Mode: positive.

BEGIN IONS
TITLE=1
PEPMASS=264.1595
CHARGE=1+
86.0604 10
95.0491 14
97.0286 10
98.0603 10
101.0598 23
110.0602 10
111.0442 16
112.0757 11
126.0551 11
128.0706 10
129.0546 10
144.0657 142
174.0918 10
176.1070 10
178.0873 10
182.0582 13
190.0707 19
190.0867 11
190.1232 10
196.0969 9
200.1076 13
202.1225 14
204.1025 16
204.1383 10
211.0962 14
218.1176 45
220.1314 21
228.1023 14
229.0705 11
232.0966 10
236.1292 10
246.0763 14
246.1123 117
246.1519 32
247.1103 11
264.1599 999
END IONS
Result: Ion formula probably C15H22NO3+. Confidence 0.65. RT 1.1 min.
Peaks: 264.1599 = C15H22NO3+ precursor; 236.1292 = C13H18NO3+; 218.1176 = C13H16NO2+; 204.1383 = C13H18NO+; 204.1025 = C12H14NO2+; 202.1225 = C13H16NO+; 200.1076 = C13H14NO+; 196.0969 = C10H14NO3+; 190.1232 = C12H16NO+; 190.0867 = C11H12NO2+; 178.0873 = C10H12NO2+; 176.1070 = C11H14NO+; 174.0918 = C11H12NO+; 144.0657 = C6H10NO3+; 129.0546 = C6H9O3+; 128.0706 = C6H10NO2+; 126.0551 = C6H8NO2+; 112.0757 = C6H10NO+; 111.0442 = C6H7O2+; 110.0602 = C6H8NO+; 101.0598 = C5H9O2+; 98.0603 = C5H8NO+; 97.0286 = C5H5O2+; 95.0491 = C6H7O+; 86.0604 = C4H8NO+

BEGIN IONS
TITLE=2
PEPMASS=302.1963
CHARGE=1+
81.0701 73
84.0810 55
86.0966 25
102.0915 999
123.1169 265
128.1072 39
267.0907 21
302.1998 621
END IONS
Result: Formula candidates: C15H28NO5+ 0.75. Top candidate: [M+H]+ of C15H27NO5. If C15H28NO5+: main product ions: 123.1169 C9H15+, 102.0915 C5H12NO+, 84.0810 C5H10N+, 81.0701 C6H9+. RT 1.1 min.

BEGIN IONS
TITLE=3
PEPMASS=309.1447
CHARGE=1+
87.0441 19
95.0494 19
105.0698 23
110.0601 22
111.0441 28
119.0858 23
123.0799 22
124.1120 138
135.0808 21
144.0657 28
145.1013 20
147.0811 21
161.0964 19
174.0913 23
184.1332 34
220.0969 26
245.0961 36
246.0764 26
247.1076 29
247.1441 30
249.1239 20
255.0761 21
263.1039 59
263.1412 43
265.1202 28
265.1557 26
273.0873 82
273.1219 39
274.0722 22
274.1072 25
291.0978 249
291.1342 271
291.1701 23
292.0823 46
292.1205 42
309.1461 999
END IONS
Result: The ion is C15H21N2O5+. A better scan would help confirm this. RT 1.2 min.

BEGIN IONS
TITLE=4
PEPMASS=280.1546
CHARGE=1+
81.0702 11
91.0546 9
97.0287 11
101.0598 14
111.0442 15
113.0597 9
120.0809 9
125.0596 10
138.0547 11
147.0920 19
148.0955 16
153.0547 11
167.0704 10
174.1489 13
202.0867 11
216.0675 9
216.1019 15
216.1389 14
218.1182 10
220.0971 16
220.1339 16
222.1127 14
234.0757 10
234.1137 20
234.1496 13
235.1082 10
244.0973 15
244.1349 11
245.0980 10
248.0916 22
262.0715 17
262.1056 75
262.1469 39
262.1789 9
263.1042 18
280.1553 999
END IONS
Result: Ion formula probably C15H22NO4+. RT 1.3 min.

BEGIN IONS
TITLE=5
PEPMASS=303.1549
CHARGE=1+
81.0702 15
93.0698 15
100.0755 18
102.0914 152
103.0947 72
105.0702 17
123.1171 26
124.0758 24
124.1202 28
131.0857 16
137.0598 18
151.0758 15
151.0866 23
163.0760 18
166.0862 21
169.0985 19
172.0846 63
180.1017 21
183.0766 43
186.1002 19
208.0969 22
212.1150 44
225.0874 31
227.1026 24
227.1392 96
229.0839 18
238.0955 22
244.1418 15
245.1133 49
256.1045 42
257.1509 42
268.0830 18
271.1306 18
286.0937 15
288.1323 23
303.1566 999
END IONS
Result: Ion C13H23N2O6+, likely [M+H]+ of C13H22N2O6; structure open. Class: Carboxylic acids and derivatives. Confidence 0.78. RT 1.3 min.
Peaks: 303.1566 = C13H23N2O6+ precursor; 288.1323 = C12H20N2O6+•; 245.1133 = C10H17N2O5+; 238.0955 = C11H14N2O4+•; 227.1392 = C11H19N2O3+; 227.1026 = C10H15N2O4+; 225.0874 = C10H13N2O4+; 212.1150 = C10H16N2O3+•; 208.0969 = C11H14NO3+; 183.0766 = C8H11N2O3+; 180.1017 = C10H14NO2+; 166.0862 = C9H12NO2+; 163.0760 = C10H11O2+; 151.0866 = C8H11N2O+; 151.0758 = C9H11O2+; 137.0598 = C8H9O2+; 131.0857 = C10H11+; 124.0758 = C7H10NO+; 123.1171 = C9H15+; 105.0702 = C8H9+; 102.0914 = C5H12NO+; 100.0755 = C5H10NO+; 93.0698 = C7H9+; 81.0702 = C6H9+

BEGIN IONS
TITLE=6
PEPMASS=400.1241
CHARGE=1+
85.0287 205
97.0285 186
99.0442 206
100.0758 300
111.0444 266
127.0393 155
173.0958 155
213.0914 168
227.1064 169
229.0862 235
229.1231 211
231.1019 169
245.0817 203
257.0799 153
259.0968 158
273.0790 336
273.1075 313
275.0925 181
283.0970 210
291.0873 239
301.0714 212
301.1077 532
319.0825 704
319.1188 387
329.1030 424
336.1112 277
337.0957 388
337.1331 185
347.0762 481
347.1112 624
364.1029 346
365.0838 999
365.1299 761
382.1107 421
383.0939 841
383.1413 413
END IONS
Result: Ion formula probably C17H22NO10+. RT 1.3 min.

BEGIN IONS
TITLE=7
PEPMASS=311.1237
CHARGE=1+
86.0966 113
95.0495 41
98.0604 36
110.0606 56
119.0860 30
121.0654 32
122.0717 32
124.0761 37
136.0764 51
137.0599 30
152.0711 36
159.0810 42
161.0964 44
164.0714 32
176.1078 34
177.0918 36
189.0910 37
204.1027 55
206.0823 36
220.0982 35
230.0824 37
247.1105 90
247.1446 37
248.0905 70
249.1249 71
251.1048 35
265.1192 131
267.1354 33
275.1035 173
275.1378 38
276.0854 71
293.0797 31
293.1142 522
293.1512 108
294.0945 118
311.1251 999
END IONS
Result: Ion C14H19N2O6+, likely [M+H]+ of C14H18N2O6; structure open. Confidence 0.85. RT 1.3 min.
Peaks: 311.1251 = C14H19N2O6+ precursor; 293.1142 = C14H17N2O5+; 275.1035 = C14H15N2O4+; 265.1192 = C13H17N2O4+; 204.1027 = C12H14NO2+; 189.0910 = C12H13O2+; 177.0918 = C11H13O2+; 176.1078 = C11H14NO+; 164.0714 = C9H10NO2+; 161.0964 = C11H13O+; 159.0810 = C11H11O+; 152.0711 = C8H10NO2+; 137.0599 = C8H9O2+; 136.0764 = C8H10NO+; 124.0761 = C7H10NO+; 121.0654 = C8H9O+; 119.0860 = C9H11+; 110.0606 = C6H8NO+; 98.0604 = C5H8NO+; 95.0495 = C6H7O+; 86.0966 = C5H12N+

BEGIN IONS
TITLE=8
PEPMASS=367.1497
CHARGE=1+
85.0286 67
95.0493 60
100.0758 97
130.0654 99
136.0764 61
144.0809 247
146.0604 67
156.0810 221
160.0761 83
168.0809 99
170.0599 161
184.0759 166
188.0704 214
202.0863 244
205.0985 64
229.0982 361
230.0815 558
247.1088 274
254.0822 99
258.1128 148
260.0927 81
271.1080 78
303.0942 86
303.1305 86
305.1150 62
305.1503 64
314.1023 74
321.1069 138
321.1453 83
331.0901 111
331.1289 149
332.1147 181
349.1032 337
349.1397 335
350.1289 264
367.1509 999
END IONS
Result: Tentatively Tryptophan 2-C-mannoside, NC(Cc1c(C2OC(CO)C(O)C(O)C2O)[nH]c2ccccc12)C(=O)O (C17H22N2O7, [M+H]+). Confidence 0.58. RT 1.3 min.
Possible structures for C17H22N2O7 [M+H]+ (probability): Tryptophan 2-C-mannoside, NC(Cc1c(C2OC(CO)C(O)C(O)C2O)[nH]c2ccccc12)C(=O)O, p=0.58; O=C(O)C1Cc2c([nH]c3ccccc23)C(C(O)C(O)C(O)C(O)CO)N1, p=0.10; 1-beta-D-Glucopyranosyl-L-tryptophan, NC(Cc1cn(C2OC(CO)C(O)C(O)C2O)c2ccccc12)C(=O)O, p=0.06; other, p=0.26
Peaks: 367.1509 = C17H23N2O7+ precursor; 349.1397 = C17H21N2O6+; 331.1289 = C17H19N2O5+; 321.1453 = C16H21N2O5+; 314.1023 = C17H16NO5+; 305.1503 = C16H21N2O4+; 271.1080 = C15H15N2O3+; 260.0927 = C14H14NO4+; 258.1128 = C15H16NO3+; 254.0822 = C15H12NO3+; 247.1088 = C13H15N2O3+; 230.0815 = C13H12NO3+; 229.0982 = C13H13N2O2+; 202.0863 = C12H12NO2+; 188.0704 = C11H10NO2+; 184.0759 = C12H10NO+; 170.0599 = C11H8NO+; 168.0809 = C12H10N+; 160.0761 = C10H10NO+; 156.0810 = C11H10N+; 146.0604 = C9H8NO+; 144.0809 = C10H10N+; 136.0764 = C8H10NO+; 130.0654 = C9H8N+; 100.0758 = C5H10NO+; 95.0493 = C6H7O+; 85.0286 = C4H5O2+

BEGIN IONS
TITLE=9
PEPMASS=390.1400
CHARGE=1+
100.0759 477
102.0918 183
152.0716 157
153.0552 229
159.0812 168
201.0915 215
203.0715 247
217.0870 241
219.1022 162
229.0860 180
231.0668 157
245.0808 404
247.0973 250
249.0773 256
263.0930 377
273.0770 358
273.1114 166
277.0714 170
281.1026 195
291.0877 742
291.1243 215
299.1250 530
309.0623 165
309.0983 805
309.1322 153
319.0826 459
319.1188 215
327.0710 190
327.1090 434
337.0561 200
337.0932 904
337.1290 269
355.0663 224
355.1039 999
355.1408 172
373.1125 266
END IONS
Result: The ion is C16H24NO10+. RT 1.4 min.

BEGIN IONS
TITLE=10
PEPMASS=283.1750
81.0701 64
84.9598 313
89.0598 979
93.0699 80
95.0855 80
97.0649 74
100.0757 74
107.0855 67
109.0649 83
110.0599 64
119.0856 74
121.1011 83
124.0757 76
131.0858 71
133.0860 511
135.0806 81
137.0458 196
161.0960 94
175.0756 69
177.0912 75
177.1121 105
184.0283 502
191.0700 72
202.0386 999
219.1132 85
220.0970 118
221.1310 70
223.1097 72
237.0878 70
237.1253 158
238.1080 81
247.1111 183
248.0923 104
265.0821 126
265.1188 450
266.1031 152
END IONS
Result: Small ions: 137.0458 C5H5N4O+, 133.0860 C6H13O3+, 124.0757 C7H10NO+, 110.0599 C6H8NO+, 100.0757 C5H10NO+, 89.0598 C4H9O2+, 81.0701 C6H9+. RT 1.4 min.

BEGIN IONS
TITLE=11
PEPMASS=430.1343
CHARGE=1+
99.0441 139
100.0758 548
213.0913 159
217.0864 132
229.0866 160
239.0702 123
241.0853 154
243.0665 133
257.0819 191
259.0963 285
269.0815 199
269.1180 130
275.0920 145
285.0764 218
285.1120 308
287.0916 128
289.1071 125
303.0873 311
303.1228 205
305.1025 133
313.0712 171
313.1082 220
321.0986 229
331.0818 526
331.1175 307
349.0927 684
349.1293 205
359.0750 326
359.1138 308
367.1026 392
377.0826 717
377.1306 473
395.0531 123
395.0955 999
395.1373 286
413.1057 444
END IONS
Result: The ion is C18H24NO11+. Confidence 0.98. RT 1.5 min.
Peaks: 367.1026 = C17H19O9+; 349.0927 = C17H17O8+; 331.0818 = C17H15O7+; 313.0712 = C17H13O6+; 305.1025 = C16H17O6+; 303.1228 = C17H19O5+; 303.0873 = C16H15O6+; 289.1071 = C16H17O5+; 287.0916 = C16H15O5+; 285.1120 = C17H17O4+; 285.0764 = C16H13O5+; 275.0920 = C15H15O5+; 269.1180 = C17H17O3+; 269.0815 = C16H13O4+; 259.0963 = C15H15O4+; 257.0819 = C15H13O4+; 241.0853 = C15H13O3+; 239.0702 = C15H11O3+; 229.0866 = C14H13O3+; 217.0864 = C13H13O3+; 213.0913 = C14H13O2+; 99.0441 = C5H7O2+

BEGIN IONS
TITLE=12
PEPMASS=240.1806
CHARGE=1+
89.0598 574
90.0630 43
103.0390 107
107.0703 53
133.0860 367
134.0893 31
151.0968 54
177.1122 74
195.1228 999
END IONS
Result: [M+NH4]+ of C10H22O5, probably 3,6,9,12-Tetraoxatetradecan-1-ol, CCOCCOCCOCCOCCO. Class: Organooxygen compounds. Confidence 0.73. RT 1.5 min.
Possible structures for C10H22O5 [M+NH4]+ (probability): 3,6,9,12-Tetraoxatetradecan-1-ol, CCOCCOCCOCCOCCO, p=0.73; other, p=0.27
Peaks: 195.1228 = C8H19O5+; 177.1122 = C8H17O4+; 151.0968 = C6H15O4+ (*OCCOCCOCCO); 107.0703 = C4H11O3+ (*OCCOCCO); 103.0390 = C4H7O3+; 89.0598 = C4H9O2+

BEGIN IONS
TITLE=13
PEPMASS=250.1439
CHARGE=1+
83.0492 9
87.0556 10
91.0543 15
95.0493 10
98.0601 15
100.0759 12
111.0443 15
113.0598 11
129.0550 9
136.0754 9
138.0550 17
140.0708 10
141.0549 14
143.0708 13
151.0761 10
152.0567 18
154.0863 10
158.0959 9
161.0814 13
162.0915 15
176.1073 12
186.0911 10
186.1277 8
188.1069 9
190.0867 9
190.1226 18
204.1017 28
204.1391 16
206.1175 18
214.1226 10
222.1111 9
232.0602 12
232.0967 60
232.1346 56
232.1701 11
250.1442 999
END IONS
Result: The ion is C14H20NO3+. Confidence 1.00. RT 1.5 min.
Peaks: 250.1442 = C14H20NO3+ precursor; 214.1226 = C14H16NO+; 206.1175 = C12H16NO2+; 204.1391 = C13H18NO+; 204.1017 = C12H14NO2+; 190.1226 = C12H16NO+; 190.0867 = C11H12NO2+; 188.1069 = C12H14NO+; 186.1277 = C13H16N+; 186.0911 = C12H12NO+; 176.1073 = C11H14NO+; 162.0915 = C10H12NO+; 158.0959 = C11H12N+; 154.0863 = C8H12NO2+; 151.0761 = C9H11O2+; 143.0708 = C7H11O3+; 141.0549 = C7H9O3+; 140.0708 = C7H10NO2+; 138.0550 = C7H8NO2+; 136.0754 = C8H10NO+; 129.0550 = C6H9O3+; 113.0598 = C6H9O2+; 111.0443 = C6H7O2+; 100.0759 = C5H10NO+; 98.0601 = C5H8NO+; 95.0493 = C6H7O+; 91.0543 = C7H7+; 83.0492 = C5H7O+

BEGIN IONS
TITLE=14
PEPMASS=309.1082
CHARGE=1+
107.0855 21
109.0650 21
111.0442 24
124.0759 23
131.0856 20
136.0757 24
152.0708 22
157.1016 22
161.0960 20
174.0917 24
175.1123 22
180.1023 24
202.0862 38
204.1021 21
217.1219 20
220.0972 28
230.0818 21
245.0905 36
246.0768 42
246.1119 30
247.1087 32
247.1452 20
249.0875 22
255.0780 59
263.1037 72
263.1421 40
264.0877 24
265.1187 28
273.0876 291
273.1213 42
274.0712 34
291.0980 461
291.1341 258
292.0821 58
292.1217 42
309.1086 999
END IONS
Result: Ion C14H17N2O6+, likely [M+H]+ of C14H16N2O6; structure open. Confidence 0.86. RT 1.5 min.
Peaks: 309.1086 = C14H17N2O6+ precursor; 292.0821 = C14H14NO6+; 291.0980 = C14H15N2O5+; 274.0712 = C14H12NO5+; 273.0876 = C14H13N2O4+; 265.1187 = C13H17N2O4+; 264.0877 = C13H14NO5+; 263.1037 = C13H15N2O4+; 249.0875 = C12H13N2O4+; 247.1087 = C13H15N2O3+; 246.0768 = C13H12NO4+; 230.0818 = C13H12NO3+; 220.0972 = C12H14NO3+; 204.1021 = C12H14NO2+; 202.0862 = C12H12NO2+; 180.1023 = C10H14NO2+; 175.1123 = C12H15O+; 174.0917 = C11H12NO+; 161.0960 = C11H13O+; 157.1016 = C12H13+; 152.0708 = C8H10NO2+; 136.0757 = C8H10NO+; 131.0856 = C10H11+; 124.0759 = C7H10NO+; 111.0442 = C6H7O2+; 109.0650 = C7H9O+; 107.0855 = C8H11+

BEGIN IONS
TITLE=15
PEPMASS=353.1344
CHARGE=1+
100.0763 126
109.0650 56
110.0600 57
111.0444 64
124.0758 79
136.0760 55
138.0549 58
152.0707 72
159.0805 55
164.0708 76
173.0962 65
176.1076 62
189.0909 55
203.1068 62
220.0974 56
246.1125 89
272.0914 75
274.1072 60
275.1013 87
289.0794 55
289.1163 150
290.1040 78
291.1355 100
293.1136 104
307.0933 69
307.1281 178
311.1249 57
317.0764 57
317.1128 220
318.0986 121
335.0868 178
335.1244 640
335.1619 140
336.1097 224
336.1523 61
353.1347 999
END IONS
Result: Ion formula probably C16H21N2O7+. Confidence 0.60. RT 1.5 min.
Peaks: 353.1347 = C16H21N2O7+ precursor; 335.1244 = C16H19N2O6+; 317.1128 = C16H17N2O5+; 311.1249 = C14H19N2O6+; 307.0933 = C14H15N2O6+; 293.1136 = C14H17N2O5+; 289.1163 = C12H19NO7+•; 274.1072 = C15H16NO4+; 272.0914 = C15H14NO4+; 246.1125 = C14H16NO3+; 220.0974 = C12H14NO3+; 203.1068 = C13H15O2+; 189.0909 = C12H13O2+; 176.1076 = C11H14NO+; 173.0962 = C12H13O+; 164.0708 = C9H10NO2+; 159.0805 = C11H11O+; 152.0707 = C8H10NO2+; 138.0549 = C7H8NO2+; 136.0760 = C8H10NO+; 124.0758 = C7H10NO+; 111.0444 = C6H7O2+; 110.0600 = C6H8NO+; 109.0650 = C7H9O+; 100.0763 = C5H10NO+

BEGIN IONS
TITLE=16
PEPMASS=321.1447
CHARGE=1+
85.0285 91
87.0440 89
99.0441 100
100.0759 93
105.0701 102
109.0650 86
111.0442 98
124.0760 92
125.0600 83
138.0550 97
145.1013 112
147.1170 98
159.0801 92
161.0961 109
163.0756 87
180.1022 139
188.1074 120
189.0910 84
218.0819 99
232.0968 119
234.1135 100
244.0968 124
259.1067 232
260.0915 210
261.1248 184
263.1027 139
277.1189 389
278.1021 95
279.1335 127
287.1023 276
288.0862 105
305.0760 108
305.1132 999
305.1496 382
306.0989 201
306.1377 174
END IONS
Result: Ion formula probably C16H21N2O5+. The call may need more than this one scan. Confidence 0.67. RT 1.5 min.
Peaks: 305.1132 = C15H17N2O5+; 287.1023 = C15H15N2O4+; 279.1335 = C14H19N2O4+; 278.1021 = C14H16NO5+; 277.1189 = C14H17N2O4+; 263.1027 = C13H15N2O4+; 260.0915 = C14H14NO4+; 244.0968 = C14H14NO3+; 234.1135 = C13H16NO3+; 232.0968 = C13H14NO3+; 218.0819 = C12H12NO3+; 189.0910 = C12H13O2+; 188.1074 = C12H14NO+; 180.1022 = C10H14NO2+; 163.0756 = C10H11O2+; 161.0961 = C11H13O+; 159.0801 = C11H11O+; 147.1170 = C11H15+; 145.1013 = C11H13+; 138.0550 = C7H8NO2+; 125.0600 = C7H9O2+; 124.0760 = C7H10NO+; 111.0442 = C6H7O2+; 109.0650 = C7H9O+; 105.0701 = C8H9+; 100.0759 = C5H10NO+; 99.0441 = C5H7O2+; 87.0440 = C4H7O2+; 85.0285 = C4H5O2+

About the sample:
Source given for the study: environmental samples
MS platform: Q Exactive
Study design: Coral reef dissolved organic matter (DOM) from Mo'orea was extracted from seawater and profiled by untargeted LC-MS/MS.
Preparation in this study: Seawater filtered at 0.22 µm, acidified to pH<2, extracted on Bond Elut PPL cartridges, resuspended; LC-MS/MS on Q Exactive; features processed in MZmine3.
Method: Q Exactive LC-MS/MS, PPL extract
Material: seawater DOM (PPL extract)
Setting: coral reef, Mo'orea
Data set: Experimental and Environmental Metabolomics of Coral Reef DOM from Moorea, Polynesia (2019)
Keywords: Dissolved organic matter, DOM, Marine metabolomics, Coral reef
